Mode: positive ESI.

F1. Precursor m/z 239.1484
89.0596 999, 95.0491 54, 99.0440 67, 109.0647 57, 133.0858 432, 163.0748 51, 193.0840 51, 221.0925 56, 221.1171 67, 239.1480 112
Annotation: [M+H]+ of C10H22O6, probably pentaethylene glycol, OCCOCCOCCOCCOCCO. Likely class: Organooxygen compounds. (p = 0.84). RT 1.5 min.
Peak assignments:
- 89.0596: C4H9O2+
- 95.0491: C6H7O+
- 99.0440: C5H7O2+
- 109.0647: C7H9O+
- 133.0858: C6H13O3+
- 239.1480: C10H23O6+ precursor
Possible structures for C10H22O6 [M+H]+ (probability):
- 84% pentaethylene glycol, OCCOCCOCCOCCOCCO
- 16% other

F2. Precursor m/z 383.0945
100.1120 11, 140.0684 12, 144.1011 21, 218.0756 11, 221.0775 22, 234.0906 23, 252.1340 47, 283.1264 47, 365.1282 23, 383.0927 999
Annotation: Low-mass fragments fit 100.1120 C6H14N+. RT 1.5 min.

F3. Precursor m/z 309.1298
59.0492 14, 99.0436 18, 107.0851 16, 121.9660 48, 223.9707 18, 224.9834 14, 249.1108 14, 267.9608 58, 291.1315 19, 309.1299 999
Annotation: Best ion formula, uncertain: C14H22NaO6+. A better scan would help confirm this. (p = 0.65). RT 1.6 min.
Peak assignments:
- 59.0492: C3H7O+
- 99.0436: C5H7O2+
- 107.0851: C8H11+
- 309.1299: C14H22NaO6+ precursor

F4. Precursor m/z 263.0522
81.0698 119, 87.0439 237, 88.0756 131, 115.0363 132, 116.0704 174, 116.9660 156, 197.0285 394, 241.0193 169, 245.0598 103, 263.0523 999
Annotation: Low-mass fragments fit 116.0704 C5H10NO2+, 88.0756 C4H10NO+, 87.0439 C4H7O2+, 81.0698 C6H9+. RT 1.7 min.

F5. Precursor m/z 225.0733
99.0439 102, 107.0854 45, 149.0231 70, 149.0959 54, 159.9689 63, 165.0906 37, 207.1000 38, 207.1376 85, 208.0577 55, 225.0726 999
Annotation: Composition C9H14NaO5+; not identified further. This ion alone may not settle the call. RT 1.6 min.

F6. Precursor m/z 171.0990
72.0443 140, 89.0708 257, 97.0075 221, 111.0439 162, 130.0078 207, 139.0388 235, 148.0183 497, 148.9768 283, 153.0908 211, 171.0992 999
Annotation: Low-mass fragments fit 111.0439 C6H7O2+. RT 1.6 min.

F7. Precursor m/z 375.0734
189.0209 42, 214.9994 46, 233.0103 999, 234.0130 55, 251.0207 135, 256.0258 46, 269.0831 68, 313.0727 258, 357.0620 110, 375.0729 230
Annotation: Ranked ion formulas (unconfirmed): C13H22NaO7P2+ 0.42. Losses from the precursor: H2O to 357.0620. RT 1.7 min.

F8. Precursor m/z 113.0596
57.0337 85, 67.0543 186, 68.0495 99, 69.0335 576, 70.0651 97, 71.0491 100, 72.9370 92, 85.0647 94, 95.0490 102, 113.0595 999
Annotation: Losses from the precursor: H2O to 95.0490, CO to 85.0647, C2H2O to 71.0491, CH2O2 to 67.0543. Low-mass fragments fit 95.0490 C6H7O+, 85.0647 C5H9O+, 71.0491 C4H7O+, 69.0335 C4H5O+, 68.0495 C4H6N+, 67.0543 C5H7+, 57.0337 C3H5O+. RT 1.6 min.

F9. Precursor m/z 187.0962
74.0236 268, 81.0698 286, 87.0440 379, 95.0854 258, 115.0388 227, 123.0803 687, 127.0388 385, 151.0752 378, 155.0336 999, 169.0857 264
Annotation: Ion C9H15O4+, likely [M+H]+ of C9H14O4; structure open. (p = 0.90). RT 1.6 min.
Peak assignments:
- 81.0698: C6H9+
- 87.0440: C4H7O2+
- 95.0854: C7H11+ loss of C2H4O4
- 115.0388: C5H7O3+ loss of C4H8O
- 123.0803: C8H11O+ loss of CH2O2 + H2O
- 127.0388: C6H7O3+ loss of C3H8O
- 151.0752: C9H11O2+ loss of 2 H2O
- 169.0857: C9H13O3+ loss of H2O

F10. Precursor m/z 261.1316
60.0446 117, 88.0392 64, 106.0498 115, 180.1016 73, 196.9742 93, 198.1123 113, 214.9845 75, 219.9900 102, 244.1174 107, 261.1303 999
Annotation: Low-mass fragments fit 88.0392 C3H6NO2+, 60.0446 C2H6NO+. RT 1.4 min.

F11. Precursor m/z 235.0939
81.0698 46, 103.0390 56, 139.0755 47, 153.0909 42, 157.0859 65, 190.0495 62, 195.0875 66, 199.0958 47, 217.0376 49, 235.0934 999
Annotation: Ion C11H16NaO4+, likely [M+Na]+ of C11H16O4; structure open. A better scan would help confirm this. (p = 0.72). RT 1.7 min.
Peak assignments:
- 81.0698: C6H9+
- 103.0390: C4H7O3+
- 139.0755: C8H11O2+ loss of C3H5NaO2
- 153.0909: C9H13O2+ loss of C2H3NaO2
- 157.0859: C8H13O3+ loss of C3H3NaO
- 199.0958: C10H15O4+ loss of CHNa
- 235.0934: C11H16NaO4+ precursor

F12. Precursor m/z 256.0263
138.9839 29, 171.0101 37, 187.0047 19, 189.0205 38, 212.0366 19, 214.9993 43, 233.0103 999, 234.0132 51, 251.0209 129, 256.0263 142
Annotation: Reads as iron adduct ion (FeC9H14NO4+). (p = 0.76). RT 1.6 min.

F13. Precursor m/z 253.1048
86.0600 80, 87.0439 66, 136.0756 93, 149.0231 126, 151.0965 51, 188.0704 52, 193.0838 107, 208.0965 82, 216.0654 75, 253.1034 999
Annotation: Best ion formula, uncertain: C11H18NaO5+. A better scan would help confirm this. RT 1.3 min.

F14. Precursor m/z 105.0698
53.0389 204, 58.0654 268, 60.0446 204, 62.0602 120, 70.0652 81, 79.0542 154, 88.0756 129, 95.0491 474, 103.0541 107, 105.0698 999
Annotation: Low-mass fragments fit 103.0541 C8H7+, 79.0542 C6H7+, 53.0389 C4H5+. RT 1.3 min.

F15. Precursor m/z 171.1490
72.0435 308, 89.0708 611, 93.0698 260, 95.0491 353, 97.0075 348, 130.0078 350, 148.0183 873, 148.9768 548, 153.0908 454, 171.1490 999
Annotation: Composition C9H19N2O+; not identified further. A better scan would help confirm this. Much of the strong signal is not assigned to this ion. RT 1.4 min.

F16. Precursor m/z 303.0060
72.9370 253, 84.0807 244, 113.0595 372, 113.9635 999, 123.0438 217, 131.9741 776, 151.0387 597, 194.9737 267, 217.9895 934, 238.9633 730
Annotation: Reads as iron adduct ion (FeC12H11N2O4+). (p = 0.69). RT 1.3 min.

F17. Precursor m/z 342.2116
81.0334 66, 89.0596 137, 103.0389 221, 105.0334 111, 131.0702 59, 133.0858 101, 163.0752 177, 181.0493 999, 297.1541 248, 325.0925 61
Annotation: Best ion formula, uncertain: C14H32NO8+. (p = 0.67). RT 1.5 min.
Peak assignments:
- 81.0334: C5H5O+
- 89.0596: C4H9O2+
- 103.0389: C4H7O3+
- 105.0334: C7H5O+
- 131.0702: C6H11O3+
- 133.0858: C6H13O3+
- 163.0752: C10H11O2+
- 181.0493: C9H9O4+
- 297.1541: C12H25O8+ loss of C2H7N

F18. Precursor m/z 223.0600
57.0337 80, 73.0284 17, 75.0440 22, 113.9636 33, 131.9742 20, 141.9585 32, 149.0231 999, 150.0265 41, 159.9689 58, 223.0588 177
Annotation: Best ion formula, uncertain: C11H11O5+. (p = 0.65). RT 1.7 min.
Peak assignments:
- 57.0337: C3H5O+
- 149.0231: C8H5O3+ loss of C3H6O2
- 223.0588: C11H11O5+ precursor

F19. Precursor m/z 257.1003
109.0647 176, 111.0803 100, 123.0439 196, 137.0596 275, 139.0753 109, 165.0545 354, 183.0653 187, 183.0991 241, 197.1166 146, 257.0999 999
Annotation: Losses from the precursor: C2H2O3 to 183.0991. Low-mass fragments fit 139.0753 C8H11O2+, 137.0596 C8H9O2+, 123.0439 C7H7O2+, 111.0803 C7H11O+, 109.0647 C7H9O+. RT 1.5 min.

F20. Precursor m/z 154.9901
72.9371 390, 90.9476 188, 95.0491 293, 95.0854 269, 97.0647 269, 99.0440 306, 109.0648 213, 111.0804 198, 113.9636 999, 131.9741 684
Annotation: Reads as iron adduct ion (FeC4H7N2O+). (p = 0.96). RT 1.4 min.

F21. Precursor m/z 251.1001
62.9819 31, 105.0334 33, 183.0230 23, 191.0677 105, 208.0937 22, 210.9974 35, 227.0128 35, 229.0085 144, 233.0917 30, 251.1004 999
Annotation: Composition C10H16N2NaO4+; not identified further. This ion alone may not settle the call. RT 1.5 min.

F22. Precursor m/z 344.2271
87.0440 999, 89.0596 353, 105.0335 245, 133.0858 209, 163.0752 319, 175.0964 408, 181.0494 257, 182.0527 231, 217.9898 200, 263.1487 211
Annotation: [M+NH4]+ of C14H30O8, probably heptaethylene glycol, OCCOCCOCCOCCOCCOCCOCCO. (p = 0.74). RT 1.4 min.
Peak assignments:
- 87.0440: C4H7O2+
- 89.0596: C4H9O2+
- 105.0335: C7H5O+
- 133.0858: C6H13O3+
- 163.0752: C10H11O2+
- 175.0964: C8H15O4+
- 263.1487: C12H23O6+ loss of C2H11NO2
Possible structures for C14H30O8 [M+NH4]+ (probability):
- 74% heptaethylene glycol, OCCOCCOCCOCCOCCOCCOCCO
- 26% other

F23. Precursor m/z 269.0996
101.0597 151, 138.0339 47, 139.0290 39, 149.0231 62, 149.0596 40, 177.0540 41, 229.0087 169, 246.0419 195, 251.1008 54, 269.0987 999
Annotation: Low-mass fragments fit 101.0597 C5H9O2+. RT 1.4 min.

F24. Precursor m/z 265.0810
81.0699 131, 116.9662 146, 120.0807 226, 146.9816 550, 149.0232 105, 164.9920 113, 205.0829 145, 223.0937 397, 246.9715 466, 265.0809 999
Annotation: Low-mass fragments fit 120.0807 C8H10N+, 81.0699 C6H9+. RT 1.3 min.

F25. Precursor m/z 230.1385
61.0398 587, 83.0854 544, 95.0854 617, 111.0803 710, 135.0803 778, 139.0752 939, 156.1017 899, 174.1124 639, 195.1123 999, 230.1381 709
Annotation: Composition C11H20NO4+; not identified further. (p = 1.00). RT 1.7 min.
Peak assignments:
- 83.0854: C6H11+
- 95.0854: C7H11+
- 111.0803: C7H11O+
- 135.0803: C9H11O+ loss of C2H9NO3
- 139.0752: C8H11O2+ loss of C3H9NO2
- 156.1017: C8H14NO2+ loss of C3H6O2
- 174.1124: C8H16NO3+ loss of C3H4O
- 230.1381: C11H20NO4+ precursor

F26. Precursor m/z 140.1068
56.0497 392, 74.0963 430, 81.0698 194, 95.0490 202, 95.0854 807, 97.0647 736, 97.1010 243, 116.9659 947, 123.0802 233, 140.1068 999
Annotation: Composition C8H14NO+; not identified further. (p = 0.93). RT 1.7 min.
Peak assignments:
- 56.0497: C3H6N+ loss of C5H8O
- 74.0963: C4H12N+ loss of C4H2O
- 81.0698: C6H9+ loss of C2H5NO
- 95.0490: C6H7O+ loss of C2H7N
- 95.0854: C7H11+ loss of CH3NO
- 97.0647: C6H9O+ loss of C2H5N
- 97.1010: C7H13+ loss of HNCO
- 123.0802: C8H11O+ loss of NH3
- 140.1068: C8H14NO+ precursor

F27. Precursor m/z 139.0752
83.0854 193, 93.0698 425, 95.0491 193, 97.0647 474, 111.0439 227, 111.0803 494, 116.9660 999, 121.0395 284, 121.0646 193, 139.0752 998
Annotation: Composition C8H11O2+; not identified further. (p = 0.96). RT 1.4 min.
Peak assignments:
- 83.0854: C6H11+ loss of C2O2
- 93.0698: C7H9+ loss of CH2O2
- 95.0491: C6H7O+ loss of C2H4O
- 97.0647: C6H9O+ loss of C2H2O
- 111.0439: C6H7O2+ loss of C2H4
- 111.0803: C7H11O+ loss of CO
- 121.0646: C8H9O+ loss of H2O
- 139.0752: C8H11O2+ precursor

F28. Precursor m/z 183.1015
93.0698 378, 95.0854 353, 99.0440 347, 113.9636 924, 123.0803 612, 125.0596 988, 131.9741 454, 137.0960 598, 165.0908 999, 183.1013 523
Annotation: Ion C10H15O3+, likely [M+H]+ of C10H14O3; structure open. (p = 0.84). RT 1.6 min.
Peak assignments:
- 93.0698: C7H9+ loss of C3H6O3
- 95.0854: C7H11+ loss of C3H4O3
- 99.0440: C5H7O2+ loss of C5H8O
- 123.0803: C8H11O+ loss of C2H4O2
- 125.0596: C7H9O2+ loss of C3H6O
- 137.0960: C9H13O+ loss of CH2O2
- 165.0908: C10H13O2+ loss of H2O
- 183.1013: C10H15O3+ precursor

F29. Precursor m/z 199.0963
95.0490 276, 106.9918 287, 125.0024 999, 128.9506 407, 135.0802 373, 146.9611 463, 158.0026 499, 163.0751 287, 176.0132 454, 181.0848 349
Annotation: Ion C10H15O4+, likely [M+H]+ of C10H14O4; structure open. Much of the strong signal is not assigned to this ion. RT 1.6 min.

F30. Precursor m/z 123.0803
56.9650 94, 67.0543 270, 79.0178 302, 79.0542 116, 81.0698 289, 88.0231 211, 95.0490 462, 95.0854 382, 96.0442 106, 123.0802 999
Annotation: Ion C8H11O+, likely [M+H]+ of C8H10O; structure open. (p = 0.85). RT 1.5 min.
Peak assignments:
- 67.0543: C5H7+ loss of C3H4O
- 79.0178: C5H3O+ loss of C3H8
- 79.0542: C6H7+ loss of C2H4O
- 81.0698: C6H9+ loss of C2H2O
- 95.0490: C6H7O+ loss of C2H4
- 95.0854: C7H11+ loss of CO
- 123.0802: C8H11O+ precursor

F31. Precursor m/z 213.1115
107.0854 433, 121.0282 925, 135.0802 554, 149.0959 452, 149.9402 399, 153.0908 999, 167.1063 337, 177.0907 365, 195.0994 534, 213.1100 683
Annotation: Losses from the precursor: 2 H2O to 177.0907, CH2O2 to 167.1063, C2H4O2 to 153.0908, CH2O2 + H2O to 149.0959. Low-mass fragments fit 149.0959 C10H13O+, 135.0802 C9H11O+, 107.0854 C8H11+. RT 1.5 min.

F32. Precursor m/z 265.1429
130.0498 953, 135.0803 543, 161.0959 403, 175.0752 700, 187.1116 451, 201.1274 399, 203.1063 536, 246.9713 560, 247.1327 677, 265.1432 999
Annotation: Ion C15H21O4+, likely [M+H]+ of C15H20O4; structure open. (p = 0.81). RT 1.6 min.
Peak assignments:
- 135.0803: C9H11O+
- 161.0959: C11H13O+
- 175.0752: C11H11O2+ loss of C4H10O2
- 187.1116: C13H15O+ loss of C2H6O3
- 201.1274: C14H17O+ loss of CH2O2 + H2O
- 203.1063: C13H15O2+ loss of C2H6O2
- 247.1327: C15H19O3+ loss of H2O
- 265.1432: C15H21O4+ precursor

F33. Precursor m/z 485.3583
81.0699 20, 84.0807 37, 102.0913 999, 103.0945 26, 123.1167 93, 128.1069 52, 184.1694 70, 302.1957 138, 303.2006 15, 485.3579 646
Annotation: [M+H]+ of C26H48N2O6, probably CC1(C)CC(OC(=O)CCC(=O)OC2CC(C)(C)N(CCO)C(C)(C)C2)CC(C)(C)N1CCO. Likely class: Piperidines. (p = 0.72). RT 1.4 min.
Peak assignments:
- 102.0913: C5H12NO+
- 123.1167: C9H15+
- 128.1069: C7H14NO+
- 184.1694: C11H22NO+
- 302.1957: C15H28NO5+
- 485.3579: C26H49N2O6+ precursor
Possible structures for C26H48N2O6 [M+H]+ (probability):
- 72% CC1(C)CC(OC(=O)CCC(=O)OC2CC(C)(C)N(CCO)C(C)(C)C2)CC(C)(C)N1CCO
- 4% CCON1C(C)(C)CC(OC(=O)CCC(=O)OC2CC(C)(C)N(OCC)C(C)(C)C2)CC1(C)C
- 24% other

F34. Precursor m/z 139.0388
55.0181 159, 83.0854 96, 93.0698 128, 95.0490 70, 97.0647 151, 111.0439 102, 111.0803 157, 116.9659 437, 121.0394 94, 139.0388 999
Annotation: Composition C7H7O3+; not identified further. RT 1.5 min.

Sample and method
Source given for the study: built environment
MS platform: Q Exactive
Preparation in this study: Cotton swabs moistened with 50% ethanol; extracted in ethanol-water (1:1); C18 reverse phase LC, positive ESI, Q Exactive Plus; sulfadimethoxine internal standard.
Method: C18 positive ESI Q Exactive Plus
Setting: teaching building
Material: metal surface swab
Surface location: stair_handrail
Extract: 50% ethanol
Dataset: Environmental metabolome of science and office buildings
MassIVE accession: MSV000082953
